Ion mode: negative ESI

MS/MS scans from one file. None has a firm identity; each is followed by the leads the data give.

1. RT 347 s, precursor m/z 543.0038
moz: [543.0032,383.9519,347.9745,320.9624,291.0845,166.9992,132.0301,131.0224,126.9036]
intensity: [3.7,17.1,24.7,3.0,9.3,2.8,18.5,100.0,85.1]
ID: Ion formula C18H13BrN10O4P-; adduct and structure open.

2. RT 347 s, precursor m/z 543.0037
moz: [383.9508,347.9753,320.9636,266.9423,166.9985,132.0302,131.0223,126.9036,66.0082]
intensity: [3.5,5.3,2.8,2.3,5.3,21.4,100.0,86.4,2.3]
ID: Ion formula C18H13BrN10O4P-; adduct and structure open.

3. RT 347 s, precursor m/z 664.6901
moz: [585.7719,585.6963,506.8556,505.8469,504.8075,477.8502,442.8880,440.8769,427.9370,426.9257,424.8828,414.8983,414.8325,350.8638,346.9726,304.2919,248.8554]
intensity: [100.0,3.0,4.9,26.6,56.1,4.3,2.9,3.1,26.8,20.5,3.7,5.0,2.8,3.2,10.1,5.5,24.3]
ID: Likely inorganic or metal-containing ion.

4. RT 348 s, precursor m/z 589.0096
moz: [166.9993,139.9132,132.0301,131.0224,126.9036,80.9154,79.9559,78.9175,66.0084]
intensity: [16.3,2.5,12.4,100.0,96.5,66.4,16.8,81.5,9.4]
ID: Likely inorganic or metal-containing ion.

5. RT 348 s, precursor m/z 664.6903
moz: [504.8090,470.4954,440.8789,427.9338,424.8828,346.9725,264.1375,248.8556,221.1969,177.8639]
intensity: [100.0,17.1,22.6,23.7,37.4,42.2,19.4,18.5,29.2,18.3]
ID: Likely inorganic or metal-containing ion.

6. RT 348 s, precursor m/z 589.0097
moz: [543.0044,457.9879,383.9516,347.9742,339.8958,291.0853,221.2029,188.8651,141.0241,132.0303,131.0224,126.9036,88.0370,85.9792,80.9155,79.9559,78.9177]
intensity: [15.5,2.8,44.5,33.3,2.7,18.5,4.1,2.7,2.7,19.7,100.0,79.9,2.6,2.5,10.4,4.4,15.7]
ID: Likely inorganic or metal-containing ion.

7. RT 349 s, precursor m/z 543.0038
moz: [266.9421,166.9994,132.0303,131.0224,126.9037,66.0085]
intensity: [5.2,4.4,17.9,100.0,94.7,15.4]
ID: Ion formula C18H13BrN10O4P-; adduct and structure open.

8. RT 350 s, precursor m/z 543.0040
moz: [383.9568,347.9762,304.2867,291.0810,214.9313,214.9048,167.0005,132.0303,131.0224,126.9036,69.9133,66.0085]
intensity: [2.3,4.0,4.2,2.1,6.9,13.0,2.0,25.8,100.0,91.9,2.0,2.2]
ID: Ion formula C18H13BrN10O4P-; adduct and structure open.

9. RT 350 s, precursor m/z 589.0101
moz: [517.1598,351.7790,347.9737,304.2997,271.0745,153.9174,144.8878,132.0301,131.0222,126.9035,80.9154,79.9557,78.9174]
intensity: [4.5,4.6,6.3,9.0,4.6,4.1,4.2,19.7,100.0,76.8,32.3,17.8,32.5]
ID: Likely inorganic or metal-containing ion.

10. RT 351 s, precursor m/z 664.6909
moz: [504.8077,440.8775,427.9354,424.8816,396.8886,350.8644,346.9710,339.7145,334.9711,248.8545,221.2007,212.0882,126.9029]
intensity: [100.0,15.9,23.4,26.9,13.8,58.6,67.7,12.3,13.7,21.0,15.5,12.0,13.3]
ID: Likely inorganic or metal-containing ion.

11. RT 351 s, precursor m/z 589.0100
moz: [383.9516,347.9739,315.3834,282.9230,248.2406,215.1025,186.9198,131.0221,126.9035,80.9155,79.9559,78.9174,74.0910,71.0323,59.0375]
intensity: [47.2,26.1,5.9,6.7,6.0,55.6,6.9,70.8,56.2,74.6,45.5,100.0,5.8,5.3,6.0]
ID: Likely inorganic or metal-containing ion.

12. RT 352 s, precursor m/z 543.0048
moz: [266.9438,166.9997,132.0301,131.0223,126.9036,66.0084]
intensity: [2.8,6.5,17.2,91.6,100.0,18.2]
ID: Ion formula C18H13BrN10O4P-; adduct and structure open.

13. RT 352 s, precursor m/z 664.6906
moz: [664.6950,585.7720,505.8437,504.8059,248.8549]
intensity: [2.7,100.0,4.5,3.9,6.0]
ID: Likely inorganic or metal-containing ion.

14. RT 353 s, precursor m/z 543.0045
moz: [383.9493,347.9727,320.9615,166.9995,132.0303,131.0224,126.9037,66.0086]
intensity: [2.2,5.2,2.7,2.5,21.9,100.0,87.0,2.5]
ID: Ion formula C18H13BrN10O4P-; adduct and structure open.

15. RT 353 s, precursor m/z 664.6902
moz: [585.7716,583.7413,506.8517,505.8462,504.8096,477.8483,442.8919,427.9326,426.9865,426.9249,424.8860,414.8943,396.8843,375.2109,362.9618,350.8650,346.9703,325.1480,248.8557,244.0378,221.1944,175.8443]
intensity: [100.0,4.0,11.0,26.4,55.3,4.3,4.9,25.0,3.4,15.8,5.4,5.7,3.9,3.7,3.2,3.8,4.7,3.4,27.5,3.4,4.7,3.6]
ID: Likely inorganic or metal-containing ion.
